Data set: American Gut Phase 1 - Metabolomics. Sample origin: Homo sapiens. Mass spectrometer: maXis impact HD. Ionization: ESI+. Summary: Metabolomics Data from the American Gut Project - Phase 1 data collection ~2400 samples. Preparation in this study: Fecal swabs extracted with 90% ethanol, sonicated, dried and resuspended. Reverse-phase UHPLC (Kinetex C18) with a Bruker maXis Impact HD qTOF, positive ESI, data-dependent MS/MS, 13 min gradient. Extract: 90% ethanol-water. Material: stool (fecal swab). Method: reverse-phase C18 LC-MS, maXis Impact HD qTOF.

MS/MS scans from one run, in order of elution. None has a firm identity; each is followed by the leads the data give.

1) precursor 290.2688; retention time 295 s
144.955 [53]
158.105 [50]
208.031 [43]
227.199 [43] <C14H27O2+>
242.247 [459] <C15H32NO+>
243.249 [120]
271.048 [58]
277.006 [58]
288.251 [88]
290.268 [999] <C16H36NO3+ (precursor)>
-> Ion C16H36NO3+, likely [M+H]+ of C16H35NO3; structure open.
Possible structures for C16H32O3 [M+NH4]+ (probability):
16-hydroxypalmitic acid, O=C(O)CCCCCCCCCCCCCCCO (0.13)
something else (0.87)

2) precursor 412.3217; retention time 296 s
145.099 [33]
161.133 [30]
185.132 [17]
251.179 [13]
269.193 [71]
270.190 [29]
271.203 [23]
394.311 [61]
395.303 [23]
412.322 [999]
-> Composition C27H42NO2+; not identified further.

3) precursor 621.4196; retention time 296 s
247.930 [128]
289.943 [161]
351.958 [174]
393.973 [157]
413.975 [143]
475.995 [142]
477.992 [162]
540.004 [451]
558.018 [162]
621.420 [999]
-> Best ion formula, uncertain: C30H62NaO11+. Another ion of the same compound would help confirm this. Some main peaks are unassigned, so the spectrum may be mixed.

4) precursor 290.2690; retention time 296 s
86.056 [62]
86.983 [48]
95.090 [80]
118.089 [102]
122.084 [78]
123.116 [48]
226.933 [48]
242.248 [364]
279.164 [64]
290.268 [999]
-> Best ion formula, uncertain: C16H36NO3+.

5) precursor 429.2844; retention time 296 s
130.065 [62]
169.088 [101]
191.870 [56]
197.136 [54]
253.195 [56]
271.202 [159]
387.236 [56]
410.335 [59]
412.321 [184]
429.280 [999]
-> Losses from the precursor: C3H6 to 387.236. By mass alone: 130.065 C9H8N+. Commonly read as 130.065 (indole methylene), though other structures fit.

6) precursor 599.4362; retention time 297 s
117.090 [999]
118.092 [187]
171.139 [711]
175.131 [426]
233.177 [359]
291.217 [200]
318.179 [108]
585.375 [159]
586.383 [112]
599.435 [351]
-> [M+H]+ of C30H62O11; best candidate, uncertain: PPG (10), CC(O)COC(C)COC(C)COC(C)COC(C)COC(C)COC(C)COC(C)COC(C)COC(C)CO.

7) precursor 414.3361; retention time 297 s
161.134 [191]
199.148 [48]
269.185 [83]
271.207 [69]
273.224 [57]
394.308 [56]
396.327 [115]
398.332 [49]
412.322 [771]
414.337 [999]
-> Composition C27H44NO2+; not identified further.

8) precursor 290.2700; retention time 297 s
88.076 [53] <C4H10NO+>
205.198 [56]
215.029 [68]
242.247 [471] <C15H32NO+>
245.151 [58]
266.169 [68]
268.149 [61]
272.267 [56]
282.150 [49]
290.268 [999] <C16H36NO3+ (precursor)>
-> Ion C16H36NO3+, likely [M+H]+ of C16H35NO3; structure open. This scan alone may not settle the call.

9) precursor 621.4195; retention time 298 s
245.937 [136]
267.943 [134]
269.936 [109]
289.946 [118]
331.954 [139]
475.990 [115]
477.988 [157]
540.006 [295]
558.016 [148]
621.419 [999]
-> Best ion formula, uncertain: C30H62NaO11+. Another ion of the same compound would help confirm this. Some main peaks are unassigned, so the spectrum may be mixed.

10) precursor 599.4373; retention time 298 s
115.076 [111] <C6H11O2+>
117.090 [999] <C6H13O2+>
133.082 [117]
171.137 [244] <C10H19O2+>
175.133 [680] <C9H19O3+>
233.175 [578] <C12H25O4+>
299.167 [179]
585.389 [108]
597.211 [123]
599.441 [213] <C30H63O11+ (precursor)>
-> [M+H]+ of C30H62O11; best candidate, uncertain: PPG (10), CC(O)COC(C)COC(C)COC(C)COC(C)COC(C)COC(C)COC(C)COC(C)COC(C)CO. Likely class: Organooxygen compounds.
Possible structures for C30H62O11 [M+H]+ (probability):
PPG (10), CC(O)COC(C)COC(C)COC(C)COC(C)COC(C)COC(C)COC(C)COC(C)COC(C)CO (0.60)
CC(O)COC(C)COC(C)COC(C)COC(C)COCC(C)OCC(C)OCC(C)OCC(C)OCC(C)O (0.18)
something else (0.22)

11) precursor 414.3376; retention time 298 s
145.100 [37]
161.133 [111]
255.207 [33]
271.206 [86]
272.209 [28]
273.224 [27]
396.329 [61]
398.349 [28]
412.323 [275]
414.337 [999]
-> Best ion formula, uncertain: C27H44NO2+.

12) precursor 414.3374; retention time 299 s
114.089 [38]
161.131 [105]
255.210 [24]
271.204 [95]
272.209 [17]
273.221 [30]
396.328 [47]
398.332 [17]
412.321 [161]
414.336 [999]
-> Composition C27H44NO2+; not identified further.

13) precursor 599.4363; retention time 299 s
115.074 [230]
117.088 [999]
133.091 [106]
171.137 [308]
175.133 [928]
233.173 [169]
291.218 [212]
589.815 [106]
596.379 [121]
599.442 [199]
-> Composition C30H63O11+; not identified further.

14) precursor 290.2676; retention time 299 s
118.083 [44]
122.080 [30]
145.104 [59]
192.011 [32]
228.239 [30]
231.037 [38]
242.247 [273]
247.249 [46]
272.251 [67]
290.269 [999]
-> Composition C16H36NO3+; not identified further. This scan alone may not settle the call.

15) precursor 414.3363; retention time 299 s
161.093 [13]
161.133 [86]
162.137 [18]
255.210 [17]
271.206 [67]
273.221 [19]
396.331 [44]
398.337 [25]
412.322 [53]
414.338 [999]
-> Composition C27H44NO2+; not identified further.

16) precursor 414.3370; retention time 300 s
114.093 [20]
119.086 [14] <C9H11+>
161.132 [91] <C12H17+>
162.135 [31]
271.207 [87] <C19H27O+>
273.223 [19]
396.327 [45] <C27H42NO+>
398.339 [14]
412.318 [37]
414.337 [999] <C27H44NO2+ (precursor)>
-> [M+H]+ of C27H43NO2; a weak lead is Solasodine, CC1CCC2(NC1)OC1CC3C4CC=C5CC(O)CCC5(C)C4CCC3(C)C1C2C or something close to it. Likely class: Steroids and steroid derivatives.
Possible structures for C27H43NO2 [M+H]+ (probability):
Solasodine, CC1CCC2(NC1)OC1CC3C4CC=C5CC(O)CCC5(C)C4CCC3(C)C1C2C (0.28)
CC1CCC2(NC1)OC1CC3C4CCC5CCC=C(O)C5(C)C4CCC3(C)C1C2C (0.06)
something else (0.66)

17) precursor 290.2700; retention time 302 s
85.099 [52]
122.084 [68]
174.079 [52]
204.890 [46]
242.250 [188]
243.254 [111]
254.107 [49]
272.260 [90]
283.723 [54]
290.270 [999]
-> Best ion formula, uncertain: C16H36NO3+. This scan alone may not settle the call.

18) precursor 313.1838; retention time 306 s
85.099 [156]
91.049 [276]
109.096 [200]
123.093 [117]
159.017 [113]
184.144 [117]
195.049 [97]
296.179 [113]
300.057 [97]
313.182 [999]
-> Best ion formula, uncertain: C17H29O3S+. This scan alone may not settle the call.

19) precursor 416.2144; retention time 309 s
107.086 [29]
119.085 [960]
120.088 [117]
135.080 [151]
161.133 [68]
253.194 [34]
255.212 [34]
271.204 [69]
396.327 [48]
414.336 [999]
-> By mass alone: 161.133 C12H17+, 119.085 C9H11+.

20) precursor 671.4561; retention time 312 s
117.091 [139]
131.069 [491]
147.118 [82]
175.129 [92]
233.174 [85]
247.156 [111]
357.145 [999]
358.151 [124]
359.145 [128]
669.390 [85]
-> By mass alone: 117.091 C6H13O2+.

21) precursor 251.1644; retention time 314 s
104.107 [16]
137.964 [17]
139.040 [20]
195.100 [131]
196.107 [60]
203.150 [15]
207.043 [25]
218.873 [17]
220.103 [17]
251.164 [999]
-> Best ion formula, uncertain: C15H23O3+. This scan alone may not settle the call.

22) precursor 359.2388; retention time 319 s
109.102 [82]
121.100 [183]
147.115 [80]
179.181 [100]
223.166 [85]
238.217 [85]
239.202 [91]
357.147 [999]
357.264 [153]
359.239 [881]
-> By mass alone: 121.100 C9H13+.

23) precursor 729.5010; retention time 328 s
87.041 [121]
117.089 [354]
131.070 [999] <C6H11O3+>
189.112 [200] <C9H17O4+>
305.195 [444] <C15H29O6+>
349.258 [136] <C18H37O6+>
385.177 [136]
419.183 [139]
726.341 [167]
727.448 [128]
-> Best ion formula, uncertain: C36H73O14+.
Possible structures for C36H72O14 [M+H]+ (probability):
CC(O)COC(C)COC(C)COC(C)COC(C)COC(C)COC(C)COC(C)COC(C)COC(C)COC(C)COCCC(=O)O (0.20)
something else (0.80)

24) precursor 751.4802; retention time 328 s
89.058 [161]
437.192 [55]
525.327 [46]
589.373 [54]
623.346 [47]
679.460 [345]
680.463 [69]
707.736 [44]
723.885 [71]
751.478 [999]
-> Not annotated.

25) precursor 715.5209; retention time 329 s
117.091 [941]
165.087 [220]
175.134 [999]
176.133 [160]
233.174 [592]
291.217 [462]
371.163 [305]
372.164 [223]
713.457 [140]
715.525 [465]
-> Best ion formula, uncertain: C36H75O13+.

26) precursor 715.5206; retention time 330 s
117.089 [999]
175.132 [768] <C9H19O3+>
176.137 [123]
233.174 [404] <C12H25O4+>
291.216 [217] <C15H31O5+>
349.259 [171] <C18H37O6+>
371.166 [280]
385.181 [86]
407.301 [87] <C21H43O7+>
715.517 [173] <C36H75O13+ (precursor)>
-> [M+H]+ of C36H74O13; best candidate, uncertain: PPG (12), CC(O)COC(C)COC(C)COC(C)COC(C)COC(C)COC(C)COC(C)COC(C)COC(C)COC(C)COC(C)CO. Likely class: Organooxygen compounds.
Possible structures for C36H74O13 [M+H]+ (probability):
PPG (12), CC(O)COC(C)COC(C)COC(C)COC(C)COC(C)COC(C)COC(C)COC(C)COC(C)COC(C)COC(C)CO (0.69)
something else (0.31)

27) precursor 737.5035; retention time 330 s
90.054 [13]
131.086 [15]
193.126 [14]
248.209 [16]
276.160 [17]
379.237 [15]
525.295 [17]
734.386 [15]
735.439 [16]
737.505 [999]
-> Composition C36H74NaO13+; not identified further. Another ion of the same compound would help confirm this.

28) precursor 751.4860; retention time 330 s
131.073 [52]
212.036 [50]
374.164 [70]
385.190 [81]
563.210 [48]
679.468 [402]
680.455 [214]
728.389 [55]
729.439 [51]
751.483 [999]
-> Unknown.

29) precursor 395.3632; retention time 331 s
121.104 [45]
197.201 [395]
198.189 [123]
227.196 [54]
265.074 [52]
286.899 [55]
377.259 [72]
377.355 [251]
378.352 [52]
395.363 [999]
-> Best ion formula, uncertain: C24H47N2O2+.

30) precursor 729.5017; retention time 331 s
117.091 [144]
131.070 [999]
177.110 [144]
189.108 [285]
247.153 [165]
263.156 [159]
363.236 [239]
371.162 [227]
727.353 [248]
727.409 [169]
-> Best ion formula, uncertain: C36H73O14+.

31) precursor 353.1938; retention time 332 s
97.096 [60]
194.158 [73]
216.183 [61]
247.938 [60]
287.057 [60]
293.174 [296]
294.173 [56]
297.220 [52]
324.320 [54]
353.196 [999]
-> No annotation.

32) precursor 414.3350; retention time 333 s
114.090 [12] <C6H12NO+>
126.128 [15] <C8H16N+>
161.132 [47] <C12H17+>
197.132 [12] <C15H17+>
253.193 [40] <C19H25+>
255.213 [11]
271.207 [78]
371.168 [19]
396.327 [46] <C27H42NO+>
414.337 [999] <C27H44NO2+ (precursor)>
-> Composition C27H44NO2+; not identified further. Likely class: Steroids and steroid derivatives.

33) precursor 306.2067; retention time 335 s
204.140 [47]
209.105 [64]
214.117 [64]
229.147 [313] <C15H19NO+•>
230.151 [130]
244.170 [999] <C16H22NO+>
245.171 [97]
246.179 [58]
277.142 [46]
306.207 [807] <C18H28NO3+ (precursor)>
-> Ion C18H28NO3+, likely [M+H]+ of C18H27NO3; structure open.

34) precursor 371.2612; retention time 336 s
121.064 [999] <C8H9O+>
122.067 [169]
135.079 [86] <C9H11O+>
135.117 [81] <C10H15+>
147.080 [151] <C10H11O+>
161.096 [173] <C11H13O+>
173.098 [81]
335.240 [130]
353.249 [275] <C24H33O2+>
354.252 [88]
-> [M+H]+ of C24H34O3; best candidate, uncertain: 3-Oxochola-1,4-dien-24-oic Acid, CC(CCC(=O)O)C1CCC2C3CCC4=CC(=O)C=CC4(C)C3CCC12C. Likely class: Steroids and steroid derivatives.
Possible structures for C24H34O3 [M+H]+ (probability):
3-Oxochola-1,4-dien-24-oic Acid, CC(CCC(=O)O)C1CCC2C3CCC4=CC(=O)C=CC4(C)C3CCC12C (0.61)
something else (0.39)
